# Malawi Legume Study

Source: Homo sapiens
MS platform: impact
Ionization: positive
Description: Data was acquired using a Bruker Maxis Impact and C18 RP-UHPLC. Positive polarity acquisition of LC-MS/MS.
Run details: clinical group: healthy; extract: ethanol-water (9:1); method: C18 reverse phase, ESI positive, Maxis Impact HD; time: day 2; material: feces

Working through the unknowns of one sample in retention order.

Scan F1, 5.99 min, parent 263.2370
79.055:3 81.070:12[C6H9+] 93.069:8[C7H9+] 95.086:16[C7H11+] 96.093:3 105.069:10[C8H9+] 107.085:6[C8H11+] 109.098:7 121.104:6 123.115:18 127.109:6 133.102:13[C10H13+] 135.120:6 147.117:5[C11H15+] 149.133:7 161.132:8[C12H17+] 163.148:10[C12H19+] 165.128:4[C11H17O+ (C7H14 lost)] 165.167:8 172.125:4 175.145:3 179.181:4 189.165:3 219.213:4 245.191:5 245.226:32[C18H29+ (H2O lost)] 246.230:10 263.237:100[C18H31O+ (precursor)]
Call: Likely formula C18H32O2 ([M+H-H2O]+, ion C18H31O+). Likely class: Fatty Acyls.

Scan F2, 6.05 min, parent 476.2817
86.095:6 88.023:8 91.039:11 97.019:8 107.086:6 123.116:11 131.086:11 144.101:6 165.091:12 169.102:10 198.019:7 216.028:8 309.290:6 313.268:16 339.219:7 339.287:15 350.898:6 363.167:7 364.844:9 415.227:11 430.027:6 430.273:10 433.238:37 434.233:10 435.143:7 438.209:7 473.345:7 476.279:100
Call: Neutral losses: C3H6 to 434.233, CH2O2 to 430.273. Low-mass fragments fit 169.102 C13H13+, 131.086 C10H11+, 123.116 C9H15+, 91.039 C3H7O3+.

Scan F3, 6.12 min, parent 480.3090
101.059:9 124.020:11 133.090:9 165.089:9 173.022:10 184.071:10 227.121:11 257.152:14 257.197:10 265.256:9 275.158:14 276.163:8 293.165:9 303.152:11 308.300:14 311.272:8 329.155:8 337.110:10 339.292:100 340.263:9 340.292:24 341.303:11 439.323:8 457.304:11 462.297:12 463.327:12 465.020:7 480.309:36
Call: Composition C23H47NO7P+; not identified further.

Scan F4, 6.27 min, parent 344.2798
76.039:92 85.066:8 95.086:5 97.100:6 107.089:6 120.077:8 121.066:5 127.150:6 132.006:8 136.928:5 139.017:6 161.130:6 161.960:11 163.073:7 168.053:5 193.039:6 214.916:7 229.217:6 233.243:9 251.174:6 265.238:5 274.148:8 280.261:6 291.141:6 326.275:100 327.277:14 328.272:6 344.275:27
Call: Composition C19H38NO4+; not identified further.

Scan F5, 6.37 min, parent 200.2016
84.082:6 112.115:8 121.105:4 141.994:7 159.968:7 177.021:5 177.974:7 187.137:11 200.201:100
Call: Ion formula probably C12H26NO+. A better scan would help confirm this.

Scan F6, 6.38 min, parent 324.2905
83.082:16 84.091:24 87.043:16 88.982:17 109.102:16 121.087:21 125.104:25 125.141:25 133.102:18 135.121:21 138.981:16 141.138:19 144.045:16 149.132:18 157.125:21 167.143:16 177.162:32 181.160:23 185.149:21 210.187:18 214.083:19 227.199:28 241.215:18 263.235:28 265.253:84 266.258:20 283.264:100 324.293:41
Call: Ion formula probably C20H38NO2+.

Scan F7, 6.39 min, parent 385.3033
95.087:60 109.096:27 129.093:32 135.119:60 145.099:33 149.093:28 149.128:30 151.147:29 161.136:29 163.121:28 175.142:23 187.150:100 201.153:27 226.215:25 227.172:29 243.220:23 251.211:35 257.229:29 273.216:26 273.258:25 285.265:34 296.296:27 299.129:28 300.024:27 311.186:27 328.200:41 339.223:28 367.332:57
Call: Low-mass fragments fit 151.147 C11H19+, 149.128 C6H17N2O2+.

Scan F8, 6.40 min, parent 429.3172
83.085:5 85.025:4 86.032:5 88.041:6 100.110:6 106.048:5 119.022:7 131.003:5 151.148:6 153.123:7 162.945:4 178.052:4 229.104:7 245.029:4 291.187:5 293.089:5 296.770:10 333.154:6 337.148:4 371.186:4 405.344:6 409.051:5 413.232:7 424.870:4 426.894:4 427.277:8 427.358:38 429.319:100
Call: Low-mass fragments fit 151.148 C11H19+, 83.085 C6H11+.

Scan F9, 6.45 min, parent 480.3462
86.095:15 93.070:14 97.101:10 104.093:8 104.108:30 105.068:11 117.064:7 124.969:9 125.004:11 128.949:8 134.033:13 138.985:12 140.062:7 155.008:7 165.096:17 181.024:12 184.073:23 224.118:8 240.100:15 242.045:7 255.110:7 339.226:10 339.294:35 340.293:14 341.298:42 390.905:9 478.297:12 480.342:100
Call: Ion formula probably C24H51NO6P+.

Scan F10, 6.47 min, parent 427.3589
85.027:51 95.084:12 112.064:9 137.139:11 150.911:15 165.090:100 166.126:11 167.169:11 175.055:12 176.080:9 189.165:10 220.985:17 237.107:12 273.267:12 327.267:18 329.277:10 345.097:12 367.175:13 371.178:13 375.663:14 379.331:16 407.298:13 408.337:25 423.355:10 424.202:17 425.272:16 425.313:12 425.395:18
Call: Ion formula probably C29H47O2+. A better scan would help confirm this.

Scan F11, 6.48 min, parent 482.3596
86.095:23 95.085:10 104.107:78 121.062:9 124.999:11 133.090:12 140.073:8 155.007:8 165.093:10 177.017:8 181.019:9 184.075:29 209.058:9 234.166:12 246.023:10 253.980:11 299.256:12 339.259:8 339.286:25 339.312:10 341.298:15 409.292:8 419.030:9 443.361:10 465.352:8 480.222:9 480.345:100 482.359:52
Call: Composition C24H53NO6P+; not identified further. A better scan would help confirm this.

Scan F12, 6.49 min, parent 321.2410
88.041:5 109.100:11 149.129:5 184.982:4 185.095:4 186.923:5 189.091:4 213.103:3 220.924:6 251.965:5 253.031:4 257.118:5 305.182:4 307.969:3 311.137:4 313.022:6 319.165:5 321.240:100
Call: Ion formula probably C20H33O3+. A better scan would help confirm this.

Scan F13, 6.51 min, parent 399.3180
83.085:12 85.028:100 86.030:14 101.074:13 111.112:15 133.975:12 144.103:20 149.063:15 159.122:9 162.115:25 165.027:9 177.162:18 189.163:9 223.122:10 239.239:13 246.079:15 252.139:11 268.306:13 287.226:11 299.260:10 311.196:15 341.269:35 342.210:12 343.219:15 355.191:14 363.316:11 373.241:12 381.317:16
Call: Low-mass fragments fit 144.103 C7H14NO2+, 85.028 C4H5O2+, 83.085 C6H11+.

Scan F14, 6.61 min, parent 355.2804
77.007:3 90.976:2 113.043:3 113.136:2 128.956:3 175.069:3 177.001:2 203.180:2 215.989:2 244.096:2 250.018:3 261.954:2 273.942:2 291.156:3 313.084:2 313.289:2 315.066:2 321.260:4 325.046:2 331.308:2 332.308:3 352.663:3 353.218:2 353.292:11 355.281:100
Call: Ion formula probably C19H40NaO4+. This ion alone may not settle the call.

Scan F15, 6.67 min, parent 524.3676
86.096:9[C5H12N+] 88.040:30 89.061:8 97.066:7 106.051:19[C3H8NO3+] 109.103:7 125.000:8[C2H6O4P+] 137.055:8 143.081:8 155.017:18 167.041:8 168.038:19 169.085:7[C9H13O3+] 171.038:7 175.130:7 184.074:100[C5H15NO4P+] 185.075:7 215.147:8 249.913:9 341.308:35[C24H39N+•] 343.317:7 377.261:11 384.276:10 405.176:8 421.274:8 521.268:7 522.357:7 524.365:26[C26H55NO7P+ (precursor)]
Call: Composition C26H55NO7P+; not identified further. A better scan would help confirm this.

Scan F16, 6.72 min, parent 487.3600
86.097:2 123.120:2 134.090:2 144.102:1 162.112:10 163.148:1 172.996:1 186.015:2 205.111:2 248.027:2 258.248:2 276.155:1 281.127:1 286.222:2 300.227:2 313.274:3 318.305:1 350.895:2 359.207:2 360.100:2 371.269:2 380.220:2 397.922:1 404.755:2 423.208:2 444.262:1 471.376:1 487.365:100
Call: Low-mass fragments fit 163.148 C12H19+, 144.102 C7H14NO2+, 86.097 C5H12N+. Possible markers: 86.097 (leucine or isoleucine immonium).

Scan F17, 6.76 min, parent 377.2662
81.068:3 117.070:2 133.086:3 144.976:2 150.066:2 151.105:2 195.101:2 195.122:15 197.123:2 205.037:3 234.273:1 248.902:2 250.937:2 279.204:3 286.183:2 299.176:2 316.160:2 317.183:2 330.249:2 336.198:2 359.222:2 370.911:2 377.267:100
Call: Ion formula probably C21H38NaO4+. A better scan would help confirm this.

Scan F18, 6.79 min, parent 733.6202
86.099:7 87.032:7 88.037:6 146.983:8[C4H4O4P+] 150.063:7 164.926:9 175.137:7 184.072:100[C5H15NO4P+] 185.076:5 192.953:5 193.089:7 284.035:7 322.229:6 341.300:6 374.237:8 377.263:8 423.162:8 532.391:5 538.521:7[C34H68NO3+] 564.525:6 575.123:6 577.228:5 591.534:24 592.545:9 594.672:6 646.406:10 714.366:7 730.555:17
Call: Probably SM 36:0;O2, C41H85N2O6P, as [M+H]+.

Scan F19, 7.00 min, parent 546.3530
83.086:9[C6H11+] 86.102:20 97.100:6[C7H13+] 104.109:20 146.984:15[C4H4O4P+] 169.037:11 207.145:10 218.081:7 219.995:8 244.155:6[C12H22NO4+] 263.959:9 267.113:10 288.045:7 304.988:7 307.143:8 337.093:6 341.296:8 373.209:17[C17H35NaO5P+] 404.230:6 420.071:7 443.266:12 457.253:12 461.271:9 487.280:63[C23H45NaO7P+ (C3H9N lost)] 489.294:7[C23H47NaO7P+ (C3H7N lost)] 499.152:10 543.301:8 546.350:100[C26H54NNaO7P+ (precursor)]
Call: Probably LPC 18:0, C26H54NO7P, as [M+Na]+.
